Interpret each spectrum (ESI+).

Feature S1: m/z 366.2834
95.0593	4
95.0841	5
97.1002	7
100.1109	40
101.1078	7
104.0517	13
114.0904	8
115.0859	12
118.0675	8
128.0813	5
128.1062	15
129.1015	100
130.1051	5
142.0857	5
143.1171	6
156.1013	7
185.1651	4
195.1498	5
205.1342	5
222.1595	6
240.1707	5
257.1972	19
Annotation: Small ions: 115.0859 C5H11N2O+, 101.1078 C5H13N2+, 100.1109 C6H14N+, 97.1002 C7H13+. It comes off at 345 s.

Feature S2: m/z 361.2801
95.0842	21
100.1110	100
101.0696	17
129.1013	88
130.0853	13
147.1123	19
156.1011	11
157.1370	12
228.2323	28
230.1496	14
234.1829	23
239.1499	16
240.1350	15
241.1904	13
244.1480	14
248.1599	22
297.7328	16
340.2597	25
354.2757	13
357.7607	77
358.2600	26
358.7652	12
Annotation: Small ions: 101.0696 C4H9N2O+, 100.1110 C6H14N+. It comes off at 444 s.

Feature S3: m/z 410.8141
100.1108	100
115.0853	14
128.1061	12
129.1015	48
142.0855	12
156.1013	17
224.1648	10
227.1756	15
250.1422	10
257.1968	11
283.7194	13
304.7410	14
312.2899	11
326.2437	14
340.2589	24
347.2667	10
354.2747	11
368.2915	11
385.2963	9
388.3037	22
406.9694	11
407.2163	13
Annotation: Small ions: 115.0853 C5H11N2O+, 100.1108 C6H14N+. It comes off at 414 s.

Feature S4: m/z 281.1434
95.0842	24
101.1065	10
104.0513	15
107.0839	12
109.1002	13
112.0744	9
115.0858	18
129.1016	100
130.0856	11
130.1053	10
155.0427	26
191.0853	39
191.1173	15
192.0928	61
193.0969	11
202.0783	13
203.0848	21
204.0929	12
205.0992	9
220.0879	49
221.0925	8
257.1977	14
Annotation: Tentative composition C12H22N2NaO4+. This ion alone may not settle the call. It comes off at 366 s.

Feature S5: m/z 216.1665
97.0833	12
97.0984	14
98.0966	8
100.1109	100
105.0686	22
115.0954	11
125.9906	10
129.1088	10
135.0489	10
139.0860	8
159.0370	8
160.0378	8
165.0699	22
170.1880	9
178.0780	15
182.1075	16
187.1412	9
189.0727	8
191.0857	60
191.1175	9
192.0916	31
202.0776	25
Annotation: No confident match or formula. It comes off at 428 s.

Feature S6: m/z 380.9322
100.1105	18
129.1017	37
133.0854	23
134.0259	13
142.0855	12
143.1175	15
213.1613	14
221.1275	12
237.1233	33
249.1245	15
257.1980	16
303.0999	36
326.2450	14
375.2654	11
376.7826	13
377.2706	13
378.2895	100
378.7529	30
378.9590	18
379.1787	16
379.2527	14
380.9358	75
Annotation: Small ions: 100.1105 C6H14N+. It comes off at 311 s.

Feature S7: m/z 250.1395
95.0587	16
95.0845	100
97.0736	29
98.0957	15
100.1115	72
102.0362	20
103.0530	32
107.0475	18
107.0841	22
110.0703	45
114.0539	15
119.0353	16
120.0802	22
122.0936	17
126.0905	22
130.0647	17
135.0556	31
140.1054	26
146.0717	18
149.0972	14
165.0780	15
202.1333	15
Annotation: Small ions: 100.1115 C6H14N+, 98.0957 C6H12N+. Candidate ion formulas, none certain: C14H20NO3+ (score 0.14, explains 77%). It comes off at 306 s.

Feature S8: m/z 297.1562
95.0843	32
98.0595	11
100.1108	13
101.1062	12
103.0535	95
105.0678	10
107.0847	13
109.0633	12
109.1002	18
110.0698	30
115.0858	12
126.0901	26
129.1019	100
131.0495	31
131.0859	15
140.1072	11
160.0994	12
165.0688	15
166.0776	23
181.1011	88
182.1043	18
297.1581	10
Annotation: Small ions: 115.0858 C5H11N2O+, 101.1062 C5H13N2+, 100.1108 C6H14N+. Candidate ion formulas, none certain: C18H21N2O2+ (score 0.32, explains 94%). It comes off at 328 s.

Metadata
Sample origin: Photorhabdus or Xenorhabdus
Acquired on: impact
Preparation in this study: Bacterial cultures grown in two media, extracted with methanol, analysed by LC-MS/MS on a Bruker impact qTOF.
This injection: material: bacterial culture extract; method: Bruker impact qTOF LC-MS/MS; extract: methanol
Dataset: PhotoXeno Thai screen
Repository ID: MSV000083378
